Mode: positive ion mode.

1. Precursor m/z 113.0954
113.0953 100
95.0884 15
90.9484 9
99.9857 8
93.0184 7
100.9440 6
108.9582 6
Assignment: Best ion formula, uncertain: C7H13O+. A better scan would help confirm this. It comes off at 2.0 min.

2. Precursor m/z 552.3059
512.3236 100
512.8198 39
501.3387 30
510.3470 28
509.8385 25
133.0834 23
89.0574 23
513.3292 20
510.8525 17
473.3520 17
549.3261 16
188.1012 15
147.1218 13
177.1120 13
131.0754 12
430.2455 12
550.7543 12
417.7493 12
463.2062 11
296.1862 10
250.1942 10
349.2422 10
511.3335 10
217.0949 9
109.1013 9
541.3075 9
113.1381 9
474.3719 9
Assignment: Small ions: 109.1013 C8H13+. No confident formula. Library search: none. It comes off at 5.7 min.

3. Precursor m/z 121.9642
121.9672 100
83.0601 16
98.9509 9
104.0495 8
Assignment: Reads as inorganic or metal-containing ion. A better scan would help confirm this. It comes off at 9.5 min.

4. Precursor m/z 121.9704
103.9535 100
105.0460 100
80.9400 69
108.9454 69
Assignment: Reads as inorganic or metal-containing ion. It comes off at 10.4 min.

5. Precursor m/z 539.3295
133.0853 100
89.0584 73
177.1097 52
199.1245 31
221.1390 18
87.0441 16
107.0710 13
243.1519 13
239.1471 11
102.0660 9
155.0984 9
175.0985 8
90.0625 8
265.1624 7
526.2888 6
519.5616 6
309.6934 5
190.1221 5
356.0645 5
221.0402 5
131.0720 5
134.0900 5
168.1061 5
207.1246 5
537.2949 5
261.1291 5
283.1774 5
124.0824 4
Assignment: Small ions: 107.0710 C4H11O3+, 87.0441 C4H7O2+. No confident formula. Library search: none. It comes off at 3.5 min.

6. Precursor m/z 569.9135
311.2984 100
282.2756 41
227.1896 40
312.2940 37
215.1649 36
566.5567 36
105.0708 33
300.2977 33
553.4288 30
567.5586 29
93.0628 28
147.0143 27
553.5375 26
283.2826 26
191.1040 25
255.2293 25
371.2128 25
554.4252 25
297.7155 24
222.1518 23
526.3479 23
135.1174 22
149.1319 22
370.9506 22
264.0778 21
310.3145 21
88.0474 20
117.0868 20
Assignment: Small ions: 149.1319 C11H17+, 135.1174 C10H15+. No confident formula. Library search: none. It comes off at 9.5 min.

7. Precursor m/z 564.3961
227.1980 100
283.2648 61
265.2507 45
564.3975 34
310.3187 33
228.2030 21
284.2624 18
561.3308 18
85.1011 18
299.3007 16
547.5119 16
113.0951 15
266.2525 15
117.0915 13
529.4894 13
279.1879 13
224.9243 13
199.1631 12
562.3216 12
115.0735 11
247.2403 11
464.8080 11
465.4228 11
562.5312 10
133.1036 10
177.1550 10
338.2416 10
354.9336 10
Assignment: Small ions: 117.0915 C6H13O2+, 85.1011 C6H13+. No confident formula. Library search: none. It comes off at 8.6 min.

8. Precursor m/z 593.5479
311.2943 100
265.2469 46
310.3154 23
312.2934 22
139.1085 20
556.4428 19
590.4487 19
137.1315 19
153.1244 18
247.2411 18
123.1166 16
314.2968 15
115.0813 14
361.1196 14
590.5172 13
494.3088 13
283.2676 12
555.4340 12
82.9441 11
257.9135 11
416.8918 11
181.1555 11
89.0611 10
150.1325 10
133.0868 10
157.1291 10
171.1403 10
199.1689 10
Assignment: Best ion formula, uncertain: C38H73O4+. A better scan would help confirm this. Much of the strong signal is not assigned to this ion. It comes off at 9.6 min.

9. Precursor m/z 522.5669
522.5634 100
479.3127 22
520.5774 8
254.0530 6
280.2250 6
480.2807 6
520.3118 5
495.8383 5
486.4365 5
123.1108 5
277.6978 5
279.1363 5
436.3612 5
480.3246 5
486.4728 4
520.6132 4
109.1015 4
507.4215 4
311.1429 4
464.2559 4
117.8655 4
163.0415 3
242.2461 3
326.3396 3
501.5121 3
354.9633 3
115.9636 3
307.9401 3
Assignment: Small ions: 109.1015 C8H13+. No confident formula. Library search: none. It comes off at 9.9 min.

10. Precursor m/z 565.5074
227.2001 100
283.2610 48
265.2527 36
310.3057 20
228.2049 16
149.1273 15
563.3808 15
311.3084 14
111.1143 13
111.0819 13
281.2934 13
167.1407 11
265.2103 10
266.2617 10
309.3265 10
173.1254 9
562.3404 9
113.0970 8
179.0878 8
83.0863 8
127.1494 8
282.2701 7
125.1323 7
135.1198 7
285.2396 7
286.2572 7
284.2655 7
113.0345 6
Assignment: Small ions: 149.1273 C6H17N2O2+, 125.1323 C9H17+, 83.0863 C6H11+. No confident formula. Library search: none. It comes off at 8.5 min.

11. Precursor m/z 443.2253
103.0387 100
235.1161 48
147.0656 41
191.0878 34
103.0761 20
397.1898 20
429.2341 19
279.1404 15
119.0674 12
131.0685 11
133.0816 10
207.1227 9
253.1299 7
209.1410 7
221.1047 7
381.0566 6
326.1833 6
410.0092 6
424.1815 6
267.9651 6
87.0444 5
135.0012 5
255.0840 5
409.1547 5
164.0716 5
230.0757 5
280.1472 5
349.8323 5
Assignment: Small ions: 103.0761 C5H11O2+, 103.0387 C4H7O3+, 87.0444 C4H7O2+. No confident formula. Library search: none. It comes off at 2.7 min.

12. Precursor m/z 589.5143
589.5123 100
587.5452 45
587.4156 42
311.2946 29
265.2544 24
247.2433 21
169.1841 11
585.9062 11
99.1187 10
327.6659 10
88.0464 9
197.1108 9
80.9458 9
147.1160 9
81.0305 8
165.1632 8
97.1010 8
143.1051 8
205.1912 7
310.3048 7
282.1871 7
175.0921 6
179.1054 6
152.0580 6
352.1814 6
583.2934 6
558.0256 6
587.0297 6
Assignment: Ion formula C36H70NaO4+; adduct and structure open. This ion alone may not settle the call. It comes off at 9.6 min.

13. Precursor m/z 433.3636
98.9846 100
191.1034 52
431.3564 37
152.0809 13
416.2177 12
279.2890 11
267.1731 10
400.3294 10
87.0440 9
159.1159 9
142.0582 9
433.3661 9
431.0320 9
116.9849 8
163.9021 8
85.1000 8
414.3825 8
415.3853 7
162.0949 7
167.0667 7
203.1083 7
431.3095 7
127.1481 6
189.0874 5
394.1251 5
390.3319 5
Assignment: Best ion formula, uncertain: C26H50NaO3+. This ion alone may not settle the call. It comes off at 8.4 min.

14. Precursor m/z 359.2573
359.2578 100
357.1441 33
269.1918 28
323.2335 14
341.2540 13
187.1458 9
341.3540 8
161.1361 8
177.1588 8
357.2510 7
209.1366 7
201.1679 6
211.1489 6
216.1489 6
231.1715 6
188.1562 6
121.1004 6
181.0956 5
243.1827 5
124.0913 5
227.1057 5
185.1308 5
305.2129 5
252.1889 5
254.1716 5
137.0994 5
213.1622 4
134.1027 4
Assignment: Best ion formula, uncertain: C23H35O3+. It comes off at 5.2 min.

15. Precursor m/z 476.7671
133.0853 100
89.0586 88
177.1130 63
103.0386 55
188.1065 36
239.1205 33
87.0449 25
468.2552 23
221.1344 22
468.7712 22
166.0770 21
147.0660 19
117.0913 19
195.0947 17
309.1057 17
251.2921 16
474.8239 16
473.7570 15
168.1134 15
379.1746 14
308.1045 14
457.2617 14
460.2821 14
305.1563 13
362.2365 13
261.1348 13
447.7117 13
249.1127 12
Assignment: Small ions: 117.0913 C6H13O2+, 103.0386 C4H7O3+, 89.0586 C4H9O2+. Often a marker: 89.0586 (polyethylene glycol unit); isomers are possible. No confident formula. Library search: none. It comes off at 3.4 min.

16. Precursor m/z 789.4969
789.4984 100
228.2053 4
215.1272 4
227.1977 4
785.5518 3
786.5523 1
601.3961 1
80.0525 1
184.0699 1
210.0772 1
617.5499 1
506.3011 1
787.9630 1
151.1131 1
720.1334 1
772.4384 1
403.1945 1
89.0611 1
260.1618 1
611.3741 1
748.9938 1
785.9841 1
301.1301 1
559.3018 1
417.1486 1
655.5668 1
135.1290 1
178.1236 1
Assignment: Ion formula C39H74NaO14+; adduct and structure open. This ion alone may not settle the call. It comes off at 6.9 min.

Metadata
Organism: Homo sapiens
MS platform: maXis impact HD
Material: stool (fecal swab)
Extract: 90% ethanol-water
Method: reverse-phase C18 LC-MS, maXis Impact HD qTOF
Project: American Gut Phase 1 - Metabolomics
Keywords: human, stool, fecal, metabolome
Accession: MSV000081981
